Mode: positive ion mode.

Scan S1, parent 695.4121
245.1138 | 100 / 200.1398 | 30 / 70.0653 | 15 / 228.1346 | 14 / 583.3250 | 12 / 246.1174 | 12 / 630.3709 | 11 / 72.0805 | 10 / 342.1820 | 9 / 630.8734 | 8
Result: Small ions: 72.0805 C4H10N+, 70.0653 C4H8N+. Retention time: 7.0 min.

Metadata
Sample origin: Burkholderia
Mass spectrometer: impact
This injection: extract: solid-phase extraction; time: 48 h; strain: Burkholderia cenocepacia K56-2; medium: LB
Study: Burkholderia trimethoprim LB
MassIVE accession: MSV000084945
